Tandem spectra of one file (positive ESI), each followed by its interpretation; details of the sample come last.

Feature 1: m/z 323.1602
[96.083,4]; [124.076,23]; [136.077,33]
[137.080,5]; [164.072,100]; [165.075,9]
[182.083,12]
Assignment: Tentative composition C16H23N2O5+. It comes off at 221 s.
Annotated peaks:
124.076 = C7H10NO+
136.077 = C8H10NO+
164.072 = C9H10NO2+

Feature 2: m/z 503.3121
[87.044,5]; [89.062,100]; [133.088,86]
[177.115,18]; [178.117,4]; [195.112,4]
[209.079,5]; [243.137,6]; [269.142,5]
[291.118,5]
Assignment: Tentative composition C22H47O12+. This scan alone may not settle the call. Much of the strong signal is not assigned to this ion. It comes off at 224 s.

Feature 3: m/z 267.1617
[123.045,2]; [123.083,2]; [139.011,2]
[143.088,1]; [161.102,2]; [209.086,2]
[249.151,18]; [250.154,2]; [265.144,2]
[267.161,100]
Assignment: Ion C15H23O4+, likely [M+H]+ of C15H22O4; structure open. This scan alone may not settle the call. It comes off at 229 s.
Annotated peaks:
249.151 = C15H21O3+ (loss of H2O)
267.161 = C15H23O4+ precursor
Structure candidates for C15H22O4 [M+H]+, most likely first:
CC1=COC2OC3(C)CCC4C(C)CCC1C24OO3: 31%
Sambucinol, CC1=CC23OC4C(O)CC(C)(C4(CO)O2)C3(C)CC1: 7%
none of these: 62%

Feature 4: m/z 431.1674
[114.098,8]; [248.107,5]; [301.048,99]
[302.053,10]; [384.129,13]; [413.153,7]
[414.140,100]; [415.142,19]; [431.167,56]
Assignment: Neutral losses: NH3 to 414.140. Tentative formulas, best first: C21H25FN4O3P+ (89% of fragment height). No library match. It comes off at 262 s.

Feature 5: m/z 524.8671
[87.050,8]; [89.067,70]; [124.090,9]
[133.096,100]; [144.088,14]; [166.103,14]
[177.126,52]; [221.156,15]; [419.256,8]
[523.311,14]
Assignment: Small ions: 133.096 C5H13N2O2+. No confident formula. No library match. It comes off at 270 s.

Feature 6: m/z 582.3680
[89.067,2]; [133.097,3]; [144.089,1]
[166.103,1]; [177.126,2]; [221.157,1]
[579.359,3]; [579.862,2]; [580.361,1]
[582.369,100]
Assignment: Tentative composition C31H52NO9+. This scan alone may not settle the call. It comes off at 273 s.

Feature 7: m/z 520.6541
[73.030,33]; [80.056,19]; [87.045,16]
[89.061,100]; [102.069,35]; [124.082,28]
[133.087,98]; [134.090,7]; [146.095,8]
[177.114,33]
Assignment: Small ions: 89.061 C4H9O2+, 87.045 C4H7O2+, 73.030 C3H5O2+. Commonly read as 89.061 (polyethylene glycol unit), though other structures fit. No confident formula. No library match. It comes off at 292 s.

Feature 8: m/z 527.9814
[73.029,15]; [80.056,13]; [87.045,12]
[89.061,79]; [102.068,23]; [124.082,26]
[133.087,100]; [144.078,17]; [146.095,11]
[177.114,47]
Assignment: Small ions: 89.061 C4H9O2+, 87.045 C4H7O2+, 73.029 C3H5O2+. Commonly read as 89.061 (polyethylene glycol unit), though other structures fit. No confident formula. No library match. It comes off at 292 s.

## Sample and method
Organism: Homo sapiens
Acquired on: maXis
Preparation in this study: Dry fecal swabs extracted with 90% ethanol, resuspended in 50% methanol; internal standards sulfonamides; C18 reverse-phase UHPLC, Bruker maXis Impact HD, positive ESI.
Sample metadata: material: feces (swab extract); method: C18 RP-UHPLC, positive ESI, Bruker maXis Impact HD; extract: 90% ethanol, resuspended in 50% methanol
Dataset: feeding study
Repository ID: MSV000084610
